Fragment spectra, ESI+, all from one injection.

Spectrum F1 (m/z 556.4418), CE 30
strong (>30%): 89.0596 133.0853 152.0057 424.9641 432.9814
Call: Likely formula C28H58O9 ([M+NH4]+, ion C28H62NO9+). Class: Organooxygen compounds. Retention 560 s.
Candidates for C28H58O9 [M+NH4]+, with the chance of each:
  Octaethylene glycol monododecyl ether, CCCCCCCCCCCCOCCOCCOCCOCCOCCOCCOCCOCCO 0.30
  CCCCCCCOCCOCCOCCOCCOCCOCCOCCOCCOCCCCC 0.07
  CCCCCCOCCOCCOCCOCCOCCOCCOCCOCCOCCCCCC 0.07
  something else 0.56
Assigned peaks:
  89.0596 C4H9O2+
  133.0853 C6H13O3+

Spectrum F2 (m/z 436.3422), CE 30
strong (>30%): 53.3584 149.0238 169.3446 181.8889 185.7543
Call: Ion formula C26H46NO4+; adduct and structure open. A better scan would help confirm this. Some main peaks are unassigned, so the spectrum may be mixed. The spectrum may be mixed. Retention 561 s.

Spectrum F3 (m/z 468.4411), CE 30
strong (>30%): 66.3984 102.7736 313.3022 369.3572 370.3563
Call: Ion formula C29H58NO3+; adduct and structure open. A better scan would help confirm this. Retention 560 s.

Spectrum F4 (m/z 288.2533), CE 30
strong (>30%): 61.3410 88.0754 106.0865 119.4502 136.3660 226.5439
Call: Likely Lauryl diethanolamide, CCCCCCCCCCCC(=O)N(CCO)CCO or a close isomer (C16H33NO3, [M+H]+). Retention 560 s.
Candidates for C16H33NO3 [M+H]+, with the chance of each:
  Lauryl diethanolamide, CCCCCCCCCCCC(=O)N(CCO)CCO 0.44
  something else 0.56
Assigned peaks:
  88.0754 C4H10NO+
  106.0865 C4H12NO2+

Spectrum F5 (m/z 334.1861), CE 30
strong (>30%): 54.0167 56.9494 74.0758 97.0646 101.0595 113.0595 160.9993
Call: Best ion formula, uncertain: C15H28NO7+. A better scan would help confirm this. Retention 561 s.
Assigned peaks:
  97.0646 C6H9O+
  101.0595 C5H9O2+
  113.0595 C6H9O2+

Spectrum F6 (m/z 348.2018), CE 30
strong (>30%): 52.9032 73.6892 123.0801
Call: Best ion formula, uncertain: C16H30NO7+. Another ion of the same compound would help confirm this. Some main peaks are unassigned, so the spectrum may be mixed. Retention 560 s.

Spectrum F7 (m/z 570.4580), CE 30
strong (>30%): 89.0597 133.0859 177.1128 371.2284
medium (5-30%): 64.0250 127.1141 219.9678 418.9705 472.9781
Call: Ion formula C29H64NO9+; adduct and structure open. A better scan would help confirm this. Retention 560 s.

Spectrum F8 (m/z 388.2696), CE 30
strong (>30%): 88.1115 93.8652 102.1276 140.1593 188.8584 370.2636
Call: Best ion formula, uncertain: C20H38NO6+. Another ion of the same compound would help confirm this. Retention 560 s.

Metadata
Organism: Caenorhabditis elegans
Instrument: Thermo Orbitrap ID-X Tribrid
Medium: NGM plates with OP50, 51 mM NaCl
Method: positive mode lipidomics, C18
Genotype: wild type
Time: day 1 adult
Material: whole worms (day 1 adults)
Run details: sample source: C.Elegans tissue
Title: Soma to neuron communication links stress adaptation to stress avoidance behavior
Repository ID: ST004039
